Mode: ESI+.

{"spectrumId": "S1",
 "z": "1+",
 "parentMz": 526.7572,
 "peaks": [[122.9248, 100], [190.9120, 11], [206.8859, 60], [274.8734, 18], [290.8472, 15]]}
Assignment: Likely inorganic or metal-containing ion. RT = 105 s

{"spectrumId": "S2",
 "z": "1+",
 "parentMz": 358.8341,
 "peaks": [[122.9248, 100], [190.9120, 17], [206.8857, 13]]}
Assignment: Likely inorganic or metal-containing ion. RT = 106 s

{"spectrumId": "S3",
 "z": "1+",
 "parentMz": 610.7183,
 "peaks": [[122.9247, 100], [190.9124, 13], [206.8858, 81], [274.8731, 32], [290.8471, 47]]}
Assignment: Likely inorganic or metal-containing ion. RT = 106 s

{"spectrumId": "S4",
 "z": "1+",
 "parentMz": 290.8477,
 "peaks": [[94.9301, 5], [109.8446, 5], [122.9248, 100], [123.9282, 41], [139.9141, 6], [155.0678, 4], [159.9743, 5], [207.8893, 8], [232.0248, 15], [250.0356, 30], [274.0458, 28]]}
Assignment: Likely inorganic or metal-containing ion. RT = 107 s

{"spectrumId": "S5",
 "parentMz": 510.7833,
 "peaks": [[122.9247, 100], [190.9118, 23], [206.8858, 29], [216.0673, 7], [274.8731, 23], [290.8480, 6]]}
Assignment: Likely inorganic or metal-containing ion. RT = 107 s

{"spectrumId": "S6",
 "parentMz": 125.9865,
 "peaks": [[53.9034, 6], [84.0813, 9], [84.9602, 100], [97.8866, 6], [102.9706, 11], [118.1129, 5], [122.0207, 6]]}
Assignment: Likely inorganic or metal-containing ion. RT = 108 s

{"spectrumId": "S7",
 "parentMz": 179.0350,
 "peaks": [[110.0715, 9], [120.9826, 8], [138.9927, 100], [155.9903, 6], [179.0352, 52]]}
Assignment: Reads as iron adduct ion (FeC3H13N3O2+). RT = 109 s

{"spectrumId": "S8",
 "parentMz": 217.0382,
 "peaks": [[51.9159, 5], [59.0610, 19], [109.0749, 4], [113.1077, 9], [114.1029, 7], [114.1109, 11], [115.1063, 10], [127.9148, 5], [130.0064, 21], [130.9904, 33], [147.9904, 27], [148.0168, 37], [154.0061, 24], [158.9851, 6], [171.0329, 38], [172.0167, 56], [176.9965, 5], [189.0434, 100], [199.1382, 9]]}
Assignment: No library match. Formula: undetermined. Losses from the precursor: CO to 189.0434, CH3NO to 172.0167, CH2O2 to 171.0329. Fragments with one fitting formula: 59.0610 C2H7N2+. RT = 109 s

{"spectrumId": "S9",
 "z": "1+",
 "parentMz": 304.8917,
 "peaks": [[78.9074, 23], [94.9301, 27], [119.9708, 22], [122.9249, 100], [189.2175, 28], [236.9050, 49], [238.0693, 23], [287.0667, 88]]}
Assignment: Likely inorganic or metal-containing ion. RT = 110 s

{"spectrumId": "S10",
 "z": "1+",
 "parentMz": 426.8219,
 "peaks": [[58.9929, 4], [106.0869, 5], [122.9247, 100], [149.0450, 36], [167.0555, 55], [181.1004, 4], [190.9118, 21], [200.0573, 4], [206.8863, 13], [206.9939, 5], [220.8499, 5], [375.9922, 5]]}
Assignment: Likely inorganic or metal-containing ion. RT = 111 s

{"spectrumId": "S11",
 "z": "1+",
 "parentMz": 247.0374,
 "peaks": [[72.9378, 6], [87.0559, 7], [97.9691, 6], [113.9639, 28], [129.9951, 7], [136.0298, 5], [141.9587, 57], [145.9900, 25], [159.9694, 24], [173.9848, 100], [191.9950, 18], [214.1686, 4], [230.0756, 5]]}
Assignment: Likely inorganic or metal-containing ion. RT = 111 s

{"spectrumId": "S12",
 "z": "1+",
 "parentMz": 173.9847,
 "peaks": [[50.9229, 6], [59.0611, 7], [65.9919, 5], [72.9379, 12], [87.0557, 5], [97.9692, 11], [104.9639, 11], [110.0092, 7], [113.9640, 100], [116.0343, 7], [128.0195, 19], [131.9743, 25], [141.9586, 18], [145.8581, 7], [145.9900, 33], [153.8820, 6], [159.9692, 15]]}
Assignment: Likely inorganic or metal-containing ion. RT = 111 s

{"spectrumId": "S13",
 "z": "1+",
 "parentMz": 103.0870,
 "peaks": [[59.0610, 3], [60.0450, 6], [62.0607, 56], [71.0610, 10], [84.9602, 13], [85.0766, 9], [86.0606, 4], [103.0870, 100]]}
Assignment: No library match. Formula: undetermined. Losses from the precursor: H2O to 85.0766, CH4O to 71.0610. Fragments with one fitting formula: 86.0606 C4H8NO+, 85.0766 C4H9N2+, 71.0610 C3H7N2+, 62.0607 C2H8NO+, 60.0450 C2H6NO+, 59.0610 C2H7N2+. RT = 112 s

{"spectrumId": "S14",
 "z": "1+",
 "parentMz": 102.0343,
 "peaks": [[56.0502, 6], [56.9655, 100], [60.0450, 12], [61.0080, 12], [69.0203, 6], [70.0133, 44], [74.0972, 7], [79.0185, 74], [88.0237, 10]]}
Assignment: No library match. Formula: undetermined. RT = 112 s

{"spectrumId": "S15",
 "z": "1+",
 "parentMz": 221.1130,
 "peaks": [[56.0501, 9, "C3H6N+"], [74.0606, 100, "C3H8NO+"], [79.0360, 6], [90.9772, 8], [120.0657, 42, "C4H10NO3+"], [124.9861, 6], [130.0499, 8, "C5H8NO3+ (loss of C3H9NO2)"], [159.0762, 15, "C6H11N2O3+ (loss of C2H6O2)"], [175.0285, 10], [203.1025, 24, "C8H15N2O4+ (loss of H2O)"], [216.9724, 6], [216.9841, 16], [221.1147, 10, "C8H17N2O5+ (precursor)"]]}
Assignment: [M+H]+ of C8H16N2O5; a weak lead is threonyl-threonine, CC(O)C(N)C(=O)NC(C(=O)O)C(C)O or something close to it. Likely class: Carboxylic acids and derivatives. RT = 112 s.
Ranked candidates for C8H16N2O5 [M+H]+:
- threonyl-threonine, CC(O)C(N)C(=O)NC(C(=O)O)C(C)O (0.37)
- CC(O)C(N)C(=O)OC(C)C(N)C(=O)O (0.03)
- other (0.60)

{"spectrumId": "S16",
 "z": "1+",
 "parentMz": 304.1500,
 "peaks": [[114.0554, 17, "C5H8NO2+ from *CN1CCC1C(=O)O"], [141.1021, 6, "C7H13N2O+"], [142.0863, 5, "C7H12NO2+"], [157.0969, 6, "C7H13N2O2+"], [185.0922, 100, "C8H13N2O3+"], [186.0763, 4, "C8H12NO4+ from *C(CCN1CCC1C(=O)O)C(=O)O"], [196.1080, 5, "C9H14N3O2+"], [203.1025, 5, "C8H15N2O4+"], [240.1339, 5], [286.1397, 48, "C12H20N3O5+ (loss of H2O)"], [304.1487, 12, "C12H22N3O6+ (precursor)"]]}
Assignment: Likely Nicotianamine, NC(CCNC(CCN1CCC1C(=O)O)C(=O)O)C(=O)O (C12H21N3O6, [M+H]+). Likely class: Carboxylic acids and derivatives. RT = 113 s.
Ranked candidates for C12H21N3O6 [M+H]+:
- Nicotianamine, NC(CCNC(CCN1CCC1C(=O)O)C(=O)O)C(=O)O (0.75)
- other (0.25)

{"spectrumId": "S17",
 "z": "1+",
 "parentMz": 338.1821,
 "peaks": [[60.0563, 4], [62.0815, 3], [70.0658, 10, "C4H8N+"], [111.9205, 3], [115.0871, 4, "C5H11N2O+"], [116.0708, 4, "C5H10NO2+"], [136.0759, 33, "C8H10NO+"], [158.0925, 10, "C6H12N3O2+"], [161.0266, 3], [175.1191, 39, "C6H15N4O2+"], [180.9827, 3], [206.0928, 9, "C10H12N3O2+"], [217.8111, 5], [279.1348, 4, "C14H19N2O4+ (loss of CH5N3)"], [321.1563, 11, "C15H21N4O4+ (loss of NH3)"], [338.1821, 100, "C15H24N5O4+ (precursor)"]]}
Assignment: [M+H]+ of C15H23N5O4; a weak lead is Kyotorphin, N=C(N)NCCCC(NC(=O)C(N)Cc1ccc(O)cc1)C(=O)O or something close to it. Likely class: Carboxylic acids and derivatives. RT = 114 s.
Ranked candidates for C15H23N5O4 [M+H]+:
- Kyotorphin, N=C(N)NCCCC(NC(=O)C(N)Cc1ccc(O)cc1)C(=O)O (0.47)
- other (0.53)

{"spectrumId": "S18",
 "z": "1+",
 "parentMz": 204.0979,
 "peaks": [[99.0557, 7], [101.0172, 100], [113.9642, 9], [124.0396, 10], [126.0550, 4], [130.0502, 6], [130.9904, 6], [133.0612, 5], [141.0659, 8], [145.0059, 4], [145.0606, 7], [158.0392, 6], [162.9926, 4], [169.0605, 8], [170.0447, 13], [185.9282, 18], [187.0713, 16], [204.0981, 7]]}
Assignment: C7H14N3O4+; most likely C7H13N3O4 as [M+H]+. No structure assigned. Some main peaks are unassigned, so the spectrum may be mixed. RT = 114 s

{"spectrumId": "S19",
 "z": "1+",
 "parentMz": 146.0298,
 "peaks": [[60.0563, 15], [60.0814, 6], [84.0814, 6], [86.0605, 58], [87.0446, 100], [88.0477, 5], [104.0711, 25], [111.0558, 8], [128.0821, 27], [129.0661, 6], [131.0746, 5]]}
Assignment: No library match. Formula: undetermined. RT = 115 s

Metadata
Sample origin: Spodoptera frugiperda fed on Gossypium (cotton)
Acquired on: Q Exactive
Preparation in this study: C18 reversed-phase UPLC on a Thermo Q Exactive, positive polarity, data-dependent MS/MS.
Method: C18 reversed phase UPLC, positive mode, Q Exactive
Material: larval midgut content
Dataset: Massive Cotton pos gutcontent faeces
Accession: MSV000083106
